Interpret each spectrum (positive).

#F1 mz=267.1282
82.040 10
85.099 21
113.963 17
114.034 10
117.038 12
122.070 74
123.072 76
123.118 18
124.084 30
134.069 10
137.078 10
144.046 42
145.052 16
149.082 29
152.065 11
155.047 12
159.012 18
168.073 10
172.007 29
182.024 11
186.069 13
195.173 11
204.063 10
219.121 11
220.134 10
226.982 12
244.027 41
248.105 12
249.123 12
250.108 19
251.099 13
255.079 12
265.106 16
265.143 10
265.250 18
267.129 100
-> Small ions: 149.082 C7H9N4+, 122.070 C6H8N3+, 82.040 C3H4N3+. Formula: undetermined. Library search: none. RT 1.0 min.

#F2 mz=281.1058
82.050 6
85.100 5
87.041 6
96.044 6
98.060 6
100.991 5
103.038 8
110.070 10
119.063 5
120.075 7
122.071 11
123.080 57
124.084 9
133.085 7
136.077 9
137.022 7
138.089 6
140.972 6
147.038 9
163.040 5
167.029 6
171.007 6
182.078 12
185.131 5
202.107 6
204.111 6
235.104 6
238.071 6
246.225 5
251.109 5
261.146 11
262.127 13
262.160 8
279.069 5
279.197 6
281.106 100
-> Small ions: 123.080 C8H11O+, 122.071 C6H8N3+, 103.038 C4H7O3+, 98.060 C5H8NO+, 96.044 C5H6NO+. Formula: undetermined. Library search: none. RT 0.8 min.

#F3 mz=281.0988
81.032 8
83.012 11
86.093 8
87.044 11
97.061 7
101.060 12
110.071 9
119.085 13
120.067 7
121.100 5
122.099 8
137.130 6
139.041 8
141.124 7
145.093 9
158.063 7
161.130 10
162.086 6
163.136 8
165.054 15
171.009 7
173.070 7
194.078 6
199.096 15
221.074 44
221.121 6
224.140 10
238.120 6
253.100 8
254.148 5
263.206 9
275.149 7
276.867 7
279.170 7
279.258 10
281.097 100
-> Small ions: 119.085 C9H11+, 101.060 C5H9O2+, 87.044 C4H7O2+, 83.012 C4H3O2+. Formula: undetermined. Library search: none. RT 3.0 min.

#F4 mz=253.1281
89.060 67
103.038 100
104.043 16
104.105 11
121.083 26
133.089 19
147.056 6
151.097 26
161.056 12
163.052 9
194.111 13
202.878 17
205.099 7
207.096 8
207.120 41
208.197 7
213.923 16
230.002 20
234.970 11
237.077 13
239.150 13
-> C10H21O7+; most likely C10H20O7 as [M+H]+. No structure assigned. RT 1.8 min.

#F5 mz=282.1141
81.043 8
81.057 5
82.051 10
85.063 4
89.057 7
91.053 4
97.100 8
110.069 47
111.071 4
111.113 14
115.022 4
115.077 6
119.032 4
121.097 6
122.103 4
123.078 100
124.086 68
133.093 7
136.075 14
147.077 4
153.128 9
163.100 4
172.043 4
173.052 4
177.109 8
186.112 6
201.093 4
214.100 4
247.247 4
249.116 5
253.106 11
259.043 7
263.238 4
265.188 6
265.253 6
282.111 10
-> Small ions: 136.075 C8H10NO+. Formula: undetermined. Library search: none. RT 1.4 min.

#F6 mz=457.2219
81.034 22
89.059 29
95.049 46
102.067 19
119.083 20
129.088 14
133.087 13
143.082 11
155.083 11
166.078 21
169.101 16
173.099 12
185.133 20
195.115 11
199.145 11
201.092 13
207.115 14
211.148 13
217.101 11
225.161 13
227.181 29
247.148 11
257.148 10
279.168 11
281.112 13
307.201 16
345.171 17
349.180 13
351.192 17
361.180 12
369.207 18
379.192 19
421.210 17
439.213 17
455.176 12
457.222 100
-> Main product ions: 207.115 C16H15+, 169.101 C13H13+, 95.049 C6H7O+, 81.034 C5H5O+. Best ion formula, uncertain: C26H33O7+. RT 3.0 min.

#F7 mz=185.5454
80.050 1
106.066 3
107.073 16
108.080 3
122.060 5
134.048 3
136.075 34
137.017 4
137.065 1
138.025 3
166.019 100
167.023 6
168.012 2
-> Formula: undetermined. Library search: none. RT 2.8 min.

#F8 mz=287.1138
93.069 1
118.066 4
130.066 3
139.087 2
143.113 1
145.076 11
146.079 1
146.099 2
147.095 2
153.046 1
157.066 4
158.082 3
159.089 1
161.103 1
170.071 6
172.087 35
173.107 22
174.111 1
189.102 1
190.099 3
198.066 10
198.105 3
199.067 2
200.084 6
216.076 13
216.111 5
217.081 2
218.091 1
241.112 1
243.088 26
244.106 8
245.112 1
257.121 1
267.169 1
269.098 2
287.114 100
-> Neutral losses: HNCO to 244.106. Main product ions: 216.076 C11H10N3O2+, 198.066 C11H8N3O+, 173.107 C11H13N2+, 172.087 C10H10N3+, 170.071 C10H8N3+, 145.076 C9H9N2+. Likely 10-(2-hydroxyethyl)-7,8-dimethylbenzo[g]pteridine-2,4-dione, Cc1cc2nc3c(=O)[nH]c(=O)nc-3n(CCO)c2cc1C (C14H14N4O3, [M+H]+). Estimated probability 0.76. RT 2.5 min.
Ranked candidates for C14H14N4O3 [M+H]+: 10-(2-hydroxyethyl)-7,8-dimethylbenzo[g]pteridine-2,4-dione, Cc1cc2nc3c(=O)[nH]c(=O)nc-3n(CCO)c2cc1C (0.76); something else (0.24)

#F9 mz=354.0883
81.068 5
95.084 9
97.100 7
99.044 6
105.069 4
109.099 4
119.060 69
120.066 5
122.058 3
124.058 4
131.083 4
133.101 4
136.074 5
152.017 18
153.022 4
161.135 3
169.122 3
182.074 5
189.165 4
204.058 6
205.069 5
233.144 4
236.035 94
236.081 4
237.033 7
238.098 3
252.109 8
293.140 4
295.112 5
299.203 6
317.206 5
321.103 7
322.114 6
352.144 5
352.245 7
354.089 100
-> Small ions: 119.060 C7H7N2+, 99.044 C5H7O2+. Formula: undetermined. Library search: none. RT 3.0 min.

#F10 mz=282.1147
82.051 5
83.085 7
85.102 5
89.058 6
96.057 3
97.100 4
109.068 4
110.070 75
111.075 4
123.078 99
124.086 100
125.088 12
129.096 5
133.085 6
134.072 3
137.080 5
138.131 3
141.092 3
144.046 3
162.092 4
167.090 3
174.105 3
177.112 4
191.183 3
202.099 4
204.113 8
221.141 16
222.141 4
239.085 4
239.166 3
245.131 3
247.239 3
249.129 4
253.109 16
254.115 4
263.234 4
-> Small ions: 137.080 C5H13O4+, 110.070 C5H8N3+, 83.085 C6H11+. Formula: undetermined. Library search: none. RT 1.9 min.

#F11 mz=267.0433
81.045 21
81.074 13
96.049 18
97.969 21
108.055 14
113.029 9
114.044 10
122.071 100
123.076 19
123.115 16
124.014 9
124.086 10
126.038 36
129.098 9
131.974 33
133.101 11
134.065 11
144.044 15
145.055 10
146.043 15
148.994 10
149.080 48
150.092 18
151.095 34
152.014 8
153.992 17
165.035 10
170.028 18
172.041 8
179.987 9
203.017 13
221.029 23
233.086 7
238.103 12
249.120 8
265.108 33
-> Formula: undetermined. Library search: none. RT 1.2 min.

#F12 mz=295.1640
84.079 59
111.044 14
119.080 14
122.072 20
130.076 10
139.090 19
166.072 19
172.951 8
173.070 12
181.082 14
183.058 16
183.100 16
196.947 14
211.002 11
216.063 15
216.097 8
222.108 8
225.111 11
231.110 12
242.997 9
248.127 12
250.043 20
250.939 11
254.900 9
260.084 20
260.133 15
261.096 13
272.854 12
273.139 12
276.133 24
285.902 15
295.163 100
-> Best ion formula, uncertain: C15H23N2O4+. This scan alone may not settle the call. RT 1.3 min.

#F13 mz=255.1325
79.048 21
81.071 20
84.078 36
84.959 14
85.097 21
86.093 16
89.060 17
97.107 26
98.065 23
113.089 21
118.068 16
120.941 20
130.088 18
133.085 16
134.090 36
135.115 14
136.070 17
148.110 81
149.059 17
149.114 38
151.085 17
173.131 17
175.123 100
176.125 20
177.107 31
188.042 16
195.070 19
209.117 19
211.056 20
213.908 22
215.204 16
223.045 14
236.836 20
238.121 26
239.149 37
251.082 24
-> Best ion formula, uncertain: C12H19N2O4+. This spectrum alone may not be enough to confirm it. Some main peaks are unassigned, so the spectrum may be mixed. RT 1.1 min.

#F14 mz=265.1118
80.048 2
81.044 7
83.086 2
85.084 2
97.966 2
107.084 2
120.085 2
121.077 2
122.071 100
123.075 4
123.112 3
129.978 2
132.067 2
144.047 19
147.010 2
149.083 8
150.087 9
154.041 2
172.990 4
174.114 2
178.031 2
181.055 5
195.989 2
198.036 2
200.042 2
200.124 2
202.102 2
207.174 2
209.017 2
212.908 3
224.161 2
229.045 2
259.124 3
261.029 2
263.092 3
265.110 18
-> Best ion formula, uncertain: C12H17N4OS+. This spectrum alone may not be enough to confirm it. Estimated probability 0.58. RT 0.9 min.

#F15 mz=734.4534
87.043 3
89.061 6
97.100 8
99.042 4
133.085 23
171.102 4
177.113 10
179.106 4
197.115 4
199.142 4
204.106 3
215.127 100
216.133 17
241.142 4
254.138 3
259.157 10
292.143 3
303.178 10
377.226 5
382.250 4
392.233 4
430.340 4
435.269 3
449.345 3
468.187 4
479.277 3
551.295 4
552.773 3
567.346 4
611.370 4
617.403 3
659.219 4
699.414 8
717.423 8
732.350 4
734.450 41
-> Fragments: 717.423 C33H65O16+, 303.178 C15H27O6+, 215.127 C11H19O4+, 133.085 C6H13O3+. C33H68NO16+; most likely C33H64O16 as [M+NH4]+. No structure assigned. Estimated probability 0.89. RT 3.1 min.
Ranked candidates for C33H64O16 [M+NH4]+: O=C(O)CCCCCCCC(=O)OCCOCCOCCOCCOCCOCCOCCOCCOCCOCCOCCOCCO (in silico) (0.19); something else (0.81)

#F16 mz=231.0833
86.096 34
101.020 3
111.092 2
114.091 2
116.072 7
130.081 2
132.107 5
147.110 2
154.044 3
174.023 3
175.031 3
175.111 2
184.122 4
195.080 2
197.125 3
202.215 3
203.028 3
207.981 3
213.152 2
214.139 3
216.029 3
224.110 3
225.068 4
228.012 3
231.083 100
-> Formula: undetermined. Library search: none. RT 0.9 min.

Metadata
Sample origin: Homo sapiens
Acquired on: maXis
Material: feces (swab extract)
Extract: 90% ethanol-water
Project: AMG Veg 500 09222016
MassIVE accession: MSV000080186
